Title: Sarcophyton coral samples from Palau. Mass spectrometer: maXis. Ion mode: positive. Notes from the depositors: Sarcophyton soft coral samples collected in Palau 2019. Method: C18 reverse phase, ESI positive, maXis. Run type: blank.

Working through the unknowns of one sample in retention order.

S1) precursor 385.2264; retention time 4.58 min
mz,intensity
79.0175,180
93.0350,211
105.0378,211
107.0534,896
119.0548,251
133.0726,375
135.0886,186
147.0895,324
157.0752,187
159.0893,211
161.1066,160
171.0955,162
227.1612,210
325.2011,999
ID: Small ions: 79.0175 C5H3O+. No formula scored well. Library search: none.

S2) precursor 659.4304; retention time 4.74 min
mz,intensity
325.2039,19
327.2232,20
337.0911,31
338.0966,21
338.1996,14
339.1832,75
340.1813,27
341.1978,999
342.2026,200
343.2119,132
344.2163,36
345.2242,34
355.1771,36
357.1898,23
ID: Best ion formula, uncertain: C40H60NaO6+. This ion alone may not settle the call.

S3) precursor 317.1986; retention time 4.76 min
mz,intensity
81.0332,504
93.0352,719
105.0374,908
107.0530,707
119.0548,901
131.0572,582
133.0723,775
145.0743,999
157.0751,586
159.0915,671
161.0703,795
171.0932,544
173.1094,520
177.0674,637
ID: Small ions: 159.0915 C10H11N2+, 81.0332 C5H5O+. No formula scored well. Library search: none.

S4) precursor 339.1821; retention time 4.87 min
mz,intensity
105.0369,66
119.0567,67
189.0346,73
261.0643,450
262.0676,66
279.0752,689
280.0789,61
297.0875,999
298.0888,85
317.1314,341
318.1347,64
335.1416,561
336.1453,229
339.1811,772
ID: Ion formula C18H27O6+; adduct and structure open. May be an in-source fragment. Some main peaks are unassigned, so the spectrum may be mixed.

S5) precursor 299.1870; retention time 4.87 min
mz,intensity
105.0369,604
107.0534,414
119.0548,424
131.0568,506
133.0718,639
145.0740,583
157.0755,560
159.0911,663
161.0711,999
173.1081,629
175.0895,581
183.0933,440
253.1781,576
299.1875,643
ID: Small ions: 159.0911 C10H11N2+, 157.0755 C10H9N2+. No formula scored well. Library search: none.

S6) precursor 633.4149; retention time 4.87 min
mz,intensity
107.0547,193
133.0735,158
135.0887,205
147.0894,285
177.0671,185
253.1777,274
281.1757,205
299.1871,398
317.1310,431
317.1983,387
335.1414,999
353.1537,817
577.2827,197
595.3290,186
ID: Ion formula C40H57O6+; adduct and structure open. This ion alone may not settle the call. Some main peaks are unassigned, so the spectrum may be mixed.

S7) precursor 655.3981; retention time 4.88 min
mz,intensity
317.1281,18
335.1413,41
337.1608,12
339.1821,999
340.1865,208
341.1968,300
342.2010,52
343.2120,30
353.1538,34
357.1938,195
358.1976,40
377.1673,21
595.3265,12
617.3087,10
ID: Ion formula C40H56NaO6+; adduct and structure open.

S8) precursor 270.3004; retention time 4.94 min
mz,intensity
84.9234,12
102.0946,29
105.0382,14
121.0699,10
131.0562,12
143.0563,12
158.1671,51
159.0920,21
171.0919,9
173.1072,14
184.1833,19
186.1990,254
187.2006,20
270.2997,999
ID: No formula scored well. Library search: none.

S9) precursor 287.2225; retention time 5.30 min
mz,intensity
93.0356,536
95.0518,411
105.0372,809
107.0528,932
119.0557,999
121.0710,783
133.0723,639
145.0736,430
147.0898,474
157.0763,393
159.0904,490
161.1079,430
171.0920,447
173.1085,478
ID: Small ions: 171.0920 C11H11N2+, 161.1079 C10H13N2+, 157.0763 C10H9N2+. No formula scored well. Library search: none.

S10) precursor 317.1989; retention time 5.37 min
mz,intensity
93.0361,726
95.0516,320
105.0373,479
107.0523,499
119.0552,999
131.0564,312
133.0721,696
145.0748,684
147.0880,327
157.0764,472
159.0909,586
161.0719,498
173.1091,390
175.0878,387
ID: Small ions: 157.0764 C10H9N2+. No formula scored well. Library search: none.

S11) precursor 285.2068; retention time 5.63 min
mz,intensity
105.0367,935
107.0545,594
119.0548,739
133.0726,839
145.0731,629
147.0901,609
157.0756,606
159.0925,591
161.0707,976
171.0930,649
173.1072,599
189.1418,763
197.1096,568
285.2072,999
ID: Small ions: 173.1072 C11H13N2+, 157.0756 C10H9N2+. No formula scored well. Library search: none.

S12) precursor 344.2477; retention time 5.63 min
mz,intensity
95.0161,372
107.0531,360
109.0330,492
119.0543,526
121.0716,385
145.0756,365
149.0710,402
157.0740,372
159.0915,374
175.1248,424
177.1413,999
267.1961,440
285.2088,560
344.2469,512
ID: No formula scored well. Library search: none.

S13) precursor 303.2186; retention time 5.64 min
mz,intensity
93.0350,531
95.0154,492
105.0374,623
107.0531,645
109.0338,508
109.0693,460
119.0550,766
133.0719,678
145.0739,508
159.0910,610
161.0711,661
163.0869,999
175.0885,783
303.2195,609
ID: No formula scored well. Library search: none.

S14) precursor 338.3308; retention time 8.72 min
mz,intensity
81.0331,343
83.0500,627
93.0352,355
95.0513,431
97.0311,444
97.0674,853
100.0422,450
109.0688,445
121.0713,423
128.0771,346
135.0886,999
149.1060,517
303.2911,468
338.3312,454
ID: Small ions: 81.0331 C5H5O+. No formula scored well. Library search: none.

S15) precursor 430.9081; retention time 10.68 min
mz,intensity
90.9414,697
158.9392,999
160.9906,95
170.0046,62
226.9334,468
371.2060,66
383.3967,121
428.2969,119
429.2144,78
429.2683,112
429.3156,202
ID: Reads as inorganic or metal-containing ion. Estimated probability 0.80.

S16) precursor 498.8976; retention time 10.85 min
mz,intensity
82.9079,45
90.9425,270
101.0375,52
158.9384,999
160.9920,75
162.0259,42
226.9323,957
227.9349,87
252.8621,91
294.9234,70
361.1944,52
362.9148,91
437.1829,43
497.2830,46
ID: Reads as inorganic or metal-containing ion. Estimated probability 0.80.

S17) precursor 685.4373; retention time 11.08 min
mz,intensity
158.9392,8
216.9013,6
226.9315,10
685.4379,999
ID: Ion formula C42H63NaO4P+; adduct and structure open. This ion alone may not settle the call.

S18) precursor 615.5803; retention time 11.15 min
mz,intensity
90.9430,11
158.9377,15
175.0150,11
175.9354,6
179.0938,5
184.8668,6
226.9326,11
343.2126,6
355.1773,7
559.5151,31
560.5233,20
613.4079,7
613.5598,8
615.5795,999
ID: Reads as inorganic or metal-containing ion. Estimated probability 0.80.

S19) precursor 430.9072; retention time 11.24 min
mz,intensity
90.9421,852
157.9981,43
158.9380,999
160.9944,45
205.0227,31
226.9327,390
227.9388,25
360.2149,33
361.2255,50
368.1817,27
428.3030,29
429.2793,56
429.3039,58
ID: Reads as inorganic or metal-containing ion. Estimated probability 0.80.

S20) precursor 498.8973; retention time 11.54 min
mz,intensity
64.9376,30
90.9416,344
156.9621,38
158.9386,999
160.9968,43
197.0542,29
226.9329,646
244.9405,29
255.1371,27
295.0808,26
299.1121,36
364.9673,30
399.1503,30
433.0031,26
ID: Reads as inorganic or metal-containing ion. Estimated probability 0.80.

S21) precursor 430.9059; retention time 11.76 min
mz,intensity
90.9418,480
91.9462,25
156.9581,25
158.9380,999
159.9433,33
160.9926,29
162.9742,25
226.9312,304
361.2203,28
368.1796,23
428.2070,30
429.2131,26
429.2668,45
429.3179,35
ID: Reads as inorganic or metal-containing ion. Estimated probability 0.80.

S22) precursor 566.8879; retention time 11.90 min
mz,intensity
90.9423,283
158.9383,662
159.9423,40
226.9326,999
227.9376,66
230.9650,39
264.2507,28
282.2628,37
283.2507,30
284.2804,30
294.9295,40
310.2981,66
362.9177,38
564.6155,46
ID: Reads as inorganic or metal-containing ion. Estimated probability 0.80.

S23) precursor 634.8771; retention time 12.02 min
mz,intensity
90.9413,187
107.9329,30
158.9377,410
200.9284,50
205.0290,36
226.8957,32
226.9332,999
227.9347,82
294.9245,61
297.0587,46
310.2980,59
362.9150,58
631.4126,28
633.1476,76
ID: Reads as inorganic or metal-containing ion. Estimated probability 0.80.

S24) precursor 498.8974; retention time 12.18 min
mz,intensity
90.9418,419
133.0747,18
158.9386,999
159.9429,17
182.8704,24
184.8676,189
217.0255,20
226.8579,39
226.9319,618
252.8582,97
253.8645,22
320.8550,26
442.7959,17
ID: Reads as inorganic or metal-containing ion. Estimated probability 0.80.

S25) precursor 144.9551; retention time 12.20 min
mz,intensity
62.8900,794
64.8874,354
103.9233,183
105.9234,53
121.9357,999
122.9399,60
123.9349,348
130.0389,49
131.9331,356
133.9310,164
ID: Reads as inorganic or metal-containing ion. Estimated probability 0.80.

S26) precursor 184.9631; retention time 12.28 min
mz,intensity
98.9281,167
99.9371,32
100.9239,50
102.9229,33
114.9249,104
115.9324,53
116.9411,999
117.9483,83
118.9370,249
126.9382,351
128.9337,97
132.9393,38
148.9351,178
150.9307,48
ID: Reads as inorganic or metal-containing ion. Estimated probability 0.80.

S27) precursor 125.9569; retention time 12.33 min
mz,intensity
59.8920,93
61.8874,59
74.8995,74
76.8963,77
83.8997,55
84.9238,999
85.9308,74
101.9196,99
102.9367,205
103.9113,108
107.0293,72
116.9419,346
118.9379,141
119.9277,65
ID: Reads as inorganic or metal-containing ion. Estimated probability 0.80.

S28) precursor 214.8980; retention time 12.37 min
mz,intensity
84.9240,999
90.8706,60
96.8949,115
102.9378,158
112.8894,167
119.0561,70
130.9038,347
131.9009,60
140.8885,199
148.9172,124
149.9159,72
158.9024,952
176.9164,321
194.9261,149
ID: Reads as inorganic or metal-containing ion. Estimated probability 0.80.

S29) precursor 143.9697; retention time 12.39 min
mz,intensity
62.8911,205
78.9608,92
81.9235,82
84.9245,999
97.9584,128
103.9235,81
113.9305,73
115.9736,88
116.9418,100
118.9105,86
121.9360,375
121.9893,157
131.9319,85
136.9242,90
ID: Reads as inorganic or metal-containing ion. Estimated probability 0.80.

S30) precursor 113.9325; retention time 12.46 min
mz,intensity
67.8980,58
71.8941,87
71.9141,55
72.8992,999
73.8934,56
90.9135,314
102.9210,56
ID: Reads as inorganic or metal-containing ion. Estimated probability 0.80.

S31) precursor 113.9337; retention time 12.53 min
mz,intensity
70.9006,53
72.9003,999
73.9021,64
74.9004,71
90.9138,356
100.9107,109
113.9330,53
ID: Reads as inorganic or metal-containing ion. Estimated probability 0.80.
